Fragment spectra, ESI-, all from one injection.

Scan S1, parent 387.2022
59.0139: 100 = C2H3O2-
387.2041: 53 = C19H31O8- precursor
141.0177: 38
87.0089: 25 = C3H3O3-
264.2757: 17
372.7138: 17
246.2251: 15
Best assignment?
Best ion formula, uncertain: C19H31O8-. This scan alone may not settle the call. The spectrum may be mixed. Observed at 75 s. CE 30.

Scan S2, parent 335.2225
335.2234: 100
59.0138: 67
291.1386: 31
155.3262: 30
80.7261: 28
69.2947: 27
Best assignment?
Best ion formula, uncertain: C20H31O4-. This scan alone may not settle the call. The spectrum may be mixed. Observed at 74 s. CE 30.

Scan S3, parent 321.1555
99.0089: 100 = C4H3O3-
59.0140: 98 = C2H3O2-
221.1560: 90
113.0608: 46 = C6H9O2-
57.0346: 45 = C3H5O-
73.0297: 31 = C3H5O2-
157.9983: 29
Identity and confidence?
Composition C14H25O8-; not identified further. This scan alone may not settle the call. The spectrum may be mixed. Observed at 72 s. CE 30.

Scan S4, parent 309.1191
59.0138: 100 = C2H3O2-
291.0913: 43
249.0993: 17
291.1971: 7
99.0089: 3
224.9149: 3
306.8590: 3
209.1558: 3
Annotation?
Best ion formula, uncertain: C12H21O9-. The call may need more than this one scan. Observed at 71 s. CE 30.

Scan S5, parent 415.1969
59.0138: 100 = C2H3O2-
87.0089: 30 = C3H3O3-
143.0714: 22 = C7H11O3-
57.0347: 18 = C3H5O-
53.0626: 12
258.0409: 10
Identity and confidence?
Best ion formula, uncertain: C20H31O9-. The spectrum may be mixed. Observed at 72 s. CE 30.

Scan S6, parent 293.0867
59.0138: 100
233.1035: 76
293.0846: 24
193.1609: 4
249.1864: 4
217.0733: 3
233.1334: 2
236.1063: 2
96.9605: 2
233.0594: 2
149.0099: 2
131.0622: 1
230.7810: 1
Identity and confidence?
Tentative formulas, best first: C11H17O9- (55% of fragment height). The spectrum may be mixed. Observed at 73 s. CE 30.

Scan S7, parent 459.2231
59.0138: 100 = C2H3O2-
72.9931: 45 = C2HO3-
459.2255: 35 = C22H35O10- precursor
198.7723: 30
95.0139: 27 = C5H3O2-
127.0773: 26 = C7H11O2-
178.9741: 24
Annotation?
Best ion formula, uncertain: C22H35O10-. This scan alone may not settle the call. The spectrum may be mixed. Observed at 75 s. CE 30.

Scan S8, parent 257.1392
257.1394: 100 = C13H21O5- precursor
153.0923: 42 = C9H13O2-
87.0086: 39 = C3H3O3-
213.1148: 34
97.0662: 28 = C6H9O-
59.0139: 28 = C2H3O2-
197.0841: 24
57.0348: 23 = C3H5O-
239.1649: 21
127.0773: 20 = C7H11O2-
93.9379: 18
Identity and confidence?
Best ion formula, uncertain: C13H21O5-. This scan alone may not settle the call. The spectrum may be mixed. Observed at 71 s. CE 30.

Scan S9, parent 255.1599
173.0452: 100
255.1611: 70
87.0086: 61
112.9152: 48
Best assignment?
Best ion formula, uncertain: C14H23O4-. This scan alone may not settle the call. The spectrum may be mixed. Observed at 73 s. CE 30.

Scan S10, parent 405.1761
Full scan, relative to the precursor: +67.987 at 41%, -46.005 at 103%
59.0138: 100 = C2H3O2-
338.0816: 23
63.1868: 22
79.9261: 22
Identity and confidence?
Best ion formula, uncertain: C18H29O10-. Observed at 73 s. CE 30.

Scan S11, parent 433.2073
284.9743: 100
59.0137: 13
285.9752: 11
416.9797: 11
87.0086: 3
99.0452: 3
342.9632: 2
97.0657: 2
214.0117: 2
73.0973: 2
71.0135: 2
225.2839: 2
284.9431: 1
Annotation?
Best ion formula, uncertain: C20H33O10-. This ion alone may not settle the call. Some main peaks are unassigned, so the spectrum may be mixed. The spectrum may be mixed. Observed at 71 s. CE 30.

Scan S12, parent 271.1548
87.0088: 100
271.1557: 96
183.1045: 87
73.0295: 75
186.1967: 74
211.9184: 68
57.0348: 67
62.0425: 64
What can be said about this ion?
Composition C14H23O5-; not identified further. This scan alone may not settle the call. The spectrum may be mixed. Observed at 74 s. CE 30.

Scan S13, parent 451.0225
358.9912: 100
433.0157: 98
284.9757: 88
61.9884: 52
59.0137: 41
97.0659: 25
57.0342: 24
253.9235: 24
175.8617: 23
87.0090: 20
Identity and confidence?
No annotation. The spectrum may be mixed. Observed at 73 s. CE 30.

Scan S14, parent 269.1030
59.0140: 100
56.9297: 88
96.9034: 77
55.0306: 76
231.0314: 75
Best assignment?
Best ion formula, uncertain: C13H17O6-. This ion alone may not settle the call. The spectrum may be mixed. Observed at 73 s. CE 30.

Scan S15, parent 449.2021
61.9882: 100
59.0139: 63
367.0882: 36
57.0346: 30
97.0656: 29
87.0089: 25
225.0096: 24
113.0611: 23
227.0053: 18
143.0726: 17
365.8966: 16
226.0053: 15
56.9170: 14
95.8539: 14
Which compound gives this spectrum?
Composition C20H33O11-; not identified further. This ion alone may not settle the call. The spectrum may be mixed. Observed at 73 s. CE 30.

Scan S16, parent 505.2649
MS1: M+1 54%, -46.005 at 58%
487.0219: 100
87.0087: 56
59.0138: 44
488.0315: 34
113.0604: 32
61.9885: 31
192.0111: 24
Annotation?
No annotation. Observed at 72 s. CE 30.

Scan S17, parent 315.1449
59.0138: 100 = C2H3O2-
315.1460: 32 = C15H23O7- precursor
163.0344: 26
87.0087: 15 = C3H3O3-
57.0346: 12 = C3H5O-
250.7825: 11
113.0608: 10 = C6H9O2-
217.0756: 8
211.1345: 8 = C12H19O3-
56.9888: 8
73.0297: 8 = C3H5O2-
Identity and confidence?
Best ion formula, uncertain: C15H23O7-. The spectrum may be mixed. Observed at 73 s. CE 30.

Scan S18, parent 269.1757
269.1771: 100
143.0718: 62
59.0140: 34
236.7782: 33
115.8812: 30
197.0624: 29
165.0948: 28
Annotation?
Best ion formula, uncertain: C15H25O4-. The spectrum may be mixed. Observed at 74 s. CE 30.

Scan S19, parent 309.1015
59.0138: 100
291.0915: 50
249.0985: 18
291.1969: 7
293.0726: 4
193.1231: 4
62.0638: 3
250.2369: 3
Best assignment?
Precursor loses H2O to 291.0915. Tentative formulas, best first: C12H21O7S- (68% of fragment height). The first would be C12H22O7S as [M-H]-. Assuming C12H21O7S-: fragments: 291.0915 C12H19O6S-, 249.0985 C10H17O7-, 59.0138 C2H3O2-. The spectrum may be mixed. Observed at 75 s. CE 30.

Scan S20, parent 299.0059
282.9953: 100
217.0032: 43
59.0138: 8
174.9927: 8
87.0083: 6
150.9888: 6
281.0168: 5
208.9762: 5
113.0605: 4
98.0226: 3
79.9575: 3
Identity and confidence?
Not annotated. The spectrum may be mixed. Observed at 72 s. CE 30.

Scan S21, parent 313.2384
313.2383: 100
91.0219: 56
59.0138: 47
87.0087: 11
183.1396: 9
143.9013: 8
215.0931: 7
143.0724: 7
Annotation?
Best ion formula, uncertain: C18H33O4-. The spectrum may be mixed. Observed at 73 s. CE 30.

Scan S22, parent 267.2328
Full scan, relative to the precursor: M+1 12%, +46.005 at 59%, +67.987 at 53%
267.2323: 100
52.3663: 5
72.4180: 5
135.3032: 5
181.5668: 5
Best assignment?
Composition C17H31O2-; not identified further. This scan alone may not settle the call. Observed at 73 s. CE 30.

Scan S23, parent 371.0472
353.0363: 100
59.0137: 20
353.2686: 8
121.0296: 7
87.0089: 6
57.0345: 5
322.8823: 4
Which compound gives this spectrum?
Precursor loses H2O to 353.0363. Tentative formulas, best first: C11H15O14- (82% of fragment height); C15H16ClN2O5S- (82% of fragment height). The first would be C11H16O14 as [M-H]-. Assuming C11H15O14-: main product ions: 353.0363 C11H13O13-, 121.0296 C7H5O2-, 87.0089 C3H3O3-, 59.0137 C2H3O2-, 57.0345 C3H5O-. The spectrum may be mixed. Observed at 74 s. CE 30.

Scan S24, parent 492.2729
295.2278: 100 = C18H31O3-
61.9883: 15
59.0139: 9 = C2H3O2-
344.9425: 7
492.2704: 6 = C23H43NO8P- precursor
196.0388: 5 = C5H11NO5P-
257.0431: 4
68.0658: 4
118.1597: 4
205.1826: 3
Best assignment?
Composition C23H43NO8P-; not identified further. Likely class: Glycerophospholipids. This scan alone may not settle the call. Observed at 73 s. CE 30.

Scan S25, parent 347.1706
59.0138: 100 = C2H3O2-
129.0919: 56 = C7H13O2-
87.0086: 18 = C3H3O3-
287.1885: 16
57.0346: 14 = C3H5O-
73.0295: 12 = C3H5O2-
113.0612: 12 = C6H9O2-
287.1133: 12 = C13H19O7- loss of C3H8O
97.0659: 12 = C6H9O-
157.0872: 11 = C8H13O3-
310.6831: 11
205.8545: 10
86.0676: 10
114.9196: 10
What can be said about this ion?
Best ion formula, uncertain: C16H27O8-. The spectrum may be mixed. Observed at 71 s. CE 30.

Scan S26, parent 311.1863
59.0138: 100 = C2H3O2-
223.2076: 37 = C15H27O- loss of C2O4
293.2148: 33
68.0433: 23
Best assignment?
Best ion formula, uncertain: C17H27O5-. The spectrum may be mixed. Observed at 75 s. CE 30.

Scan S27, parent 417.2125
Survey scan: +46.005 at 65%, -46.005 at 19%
59.0138: 100 = C2H3O2-
87.0091: 17 = C3H3O3-
Identity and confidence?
Composition C20H33O9-; not identified further. Observed at 76 s. CE 30.

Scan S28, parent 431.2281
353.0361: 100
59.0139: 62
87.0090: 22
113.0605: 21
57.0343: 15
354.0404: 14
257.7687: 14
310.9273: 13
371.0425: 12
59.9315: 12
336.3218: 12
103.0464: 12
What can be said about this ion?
Composition C21H35O9-; not identified further. This scan alone may not settle the call. Some main peaks are unassigned, so the spectrum may be mixed. The spectrum may be mixed. Observed at 74 s. CE 30.

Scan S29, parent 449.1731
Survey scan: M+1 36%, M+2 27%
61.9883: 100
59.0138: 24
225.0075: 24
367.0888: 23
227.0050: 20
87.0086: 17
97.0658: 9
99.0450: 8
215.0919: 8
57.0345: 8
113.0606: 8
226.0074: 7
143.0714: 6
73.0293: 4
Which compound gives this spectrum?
No annotation. Observed at 76 s. CE 30.

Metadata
Organism or sample type: Caenorhabditis elegans
Acquired on: Thermo Orbitrap ID-X Tribrid
Sample: medium: NGM plates with OP50, 51 mM NaCl; time: day 1 adult; genotype: osm-8(dr170) mutant; material: whole worms (day 1 adults); method: negative mode lipidomics, C18; sample source: C.Elegans tissue
Title: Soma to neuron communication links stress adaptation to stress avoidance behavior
